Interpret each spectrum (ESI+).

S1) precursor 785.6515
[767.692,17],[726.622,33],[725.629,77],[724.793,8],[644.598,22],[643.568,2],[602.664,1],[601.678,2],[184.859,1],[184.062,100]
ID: Probably SM 40:2;O2, C45H89N2O6P, as [M+H]+. Elutes at 1351 s.
Peak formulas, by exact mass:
- 184.062 C11H8N2O+•
- 644.598 C42H78NO3+
- 725.629 C43H86N2O4P+ (C2H4O2 lost)

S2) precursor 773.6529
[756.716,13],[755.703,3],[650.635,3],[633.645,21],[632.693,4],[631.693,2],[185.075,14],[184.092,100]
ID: Ion formula probably C44H90N2O6P+. This scan alone may not settle the call. Much of the strong signal is not assigned to this ion. Elutes at 1358 s.

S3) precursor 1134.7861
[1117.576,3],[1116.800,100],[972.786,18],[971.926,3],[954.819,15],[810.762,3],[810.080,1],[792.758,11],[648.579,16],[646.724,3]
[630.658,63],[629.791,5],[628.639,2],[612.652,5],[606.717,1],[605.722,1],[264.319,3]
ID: Ion formula probably C60H112NO18+. This scan alone may not settle the call. Elutes at 1358 s.

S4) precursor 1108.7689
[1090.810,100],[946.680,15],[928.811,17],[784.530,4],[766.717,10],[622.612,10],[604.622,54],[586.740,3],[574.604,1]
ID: Ion formula probably C58H110NO18+. This scan alone may not settle the call. Much of the strong signal is not assigned to this ion. Elutes at 1363 s.

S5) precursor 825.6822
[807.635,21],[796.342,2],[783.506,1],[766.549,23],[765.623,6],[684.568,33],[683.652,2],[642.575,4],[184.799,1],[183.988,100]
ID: Ion formula probably C48H94N2O6P+. This scan alone may not settle the call. Elutes at 1363 s.

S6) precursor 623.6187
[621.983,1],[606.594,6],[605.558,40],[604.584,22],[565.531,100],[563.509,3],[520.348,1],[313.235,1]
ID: Reads as inorganic or metal-containing ion. Elutes at 1366 s.

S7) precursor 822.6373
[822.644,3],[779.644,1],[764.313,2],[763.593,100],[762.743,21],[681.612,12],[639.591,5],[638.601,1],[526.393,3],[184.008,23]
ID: Ion formula probably C48H89NO7P+. Elutes at 1366 s.

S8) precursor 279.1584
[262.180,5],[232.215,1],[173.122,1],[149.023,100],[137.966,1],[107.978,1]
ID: Likely formula C16H22O4 ([M+H]+, ion C16H23O4+). Likely class: Benzene and substituted derivatives. Elutes at 1368 s.
Peak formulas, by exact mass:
- 149.023 C8H5O3+
Possible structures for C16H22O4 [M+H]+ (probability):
- Diisobutyl phthalate, CC(C)COC(=O)c1ccccc1C(=O)OCC(C)C (0.29)
- Dibutyl phthalate, CCCCOC(=O)c1ccccc1C(=O)OCCCC (0.08)
- Octyl hydrogen phthalate, CCCCCCCCOC(=O)c1ccccc1C(=O)O (0.07)
- not listed (0.56)

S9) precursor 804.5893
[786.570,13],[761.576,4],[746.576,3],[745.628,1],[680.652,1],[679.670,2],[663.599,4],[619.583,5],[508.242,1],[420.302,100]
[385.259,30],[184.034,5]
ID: Ion formula C47H83NO7P+; adduct and structure open. Likely class: Glycerophospholipids. This scan alone may not settle the call. Elutes at 1369 s.
Peak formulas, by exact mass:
- 619.583 C44H75O+

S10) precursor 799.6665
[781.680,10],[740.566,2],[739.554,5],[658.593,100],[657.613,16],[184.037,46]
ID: Ion formula probably C46H92N2O6P+. This scan alone may not settle the call. Elutes at 1371 s.

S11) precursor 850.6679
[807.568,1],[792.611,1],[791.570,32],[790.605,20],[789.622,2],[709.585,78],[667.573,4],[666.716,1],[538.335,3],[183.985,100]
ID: Ion formula probably C50H93NO7P+. This scan alone may not settle the call. Elutes at 1377 s.

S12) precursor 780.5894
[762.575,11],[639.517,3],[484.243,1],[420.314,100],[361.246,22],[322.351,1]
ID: Ion formula C45H83NO7P+; adduct and structure open. Likely class: Glycerophospholipids. This scan alone may not settle the call. Elutes at 1378 s.

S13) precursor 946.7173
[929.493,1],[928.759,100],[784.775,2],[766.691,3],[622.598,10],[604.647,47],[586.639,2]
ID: Ion formula C52H100NO13+; adduct and structure open. This scan alone may not settle the call. Much of the strong signal is not assigned to this ion. Elutes at 1379 s.

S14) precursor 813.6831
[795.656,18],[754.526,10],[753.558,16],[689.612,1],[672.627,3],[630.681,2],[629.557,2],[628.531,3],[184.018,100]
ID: Ion formula probably C47H94N2O6P+. This scan alone may not settle the call. Elutes at 1381 s.

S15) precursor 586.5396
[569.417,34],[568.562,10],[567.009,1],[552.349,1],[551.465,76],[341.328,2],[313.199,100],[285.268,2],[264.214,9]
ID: Ion formula probably C35H72NO5+. This scan alone may not settle the call. Much of the strong signal is not assigned to this ion. Elutes at 1386 s.

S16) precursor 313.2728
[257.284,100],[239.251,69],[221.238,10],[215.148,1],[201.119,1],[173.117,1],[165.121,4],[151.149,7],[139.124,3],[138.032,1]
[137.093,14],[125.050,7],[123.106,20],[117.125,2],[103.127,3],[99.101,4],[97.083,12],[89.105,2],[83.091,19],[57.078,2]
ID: Ion formula probably C19H37O3+. Much of the strong signal is not assigned to this ion. Elutes at 1388 s.

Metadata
Organism or sample type: Homo sapiens
Mass spectrometer: LTQ Orbitrap Velos
Method: positive ion mode lipidomics, LC-MS/MS
Strain: Huh7 cell line
Treatment: mock infection
Material: cultured cells (lipid extract)
Time: 48 h post infection
Title: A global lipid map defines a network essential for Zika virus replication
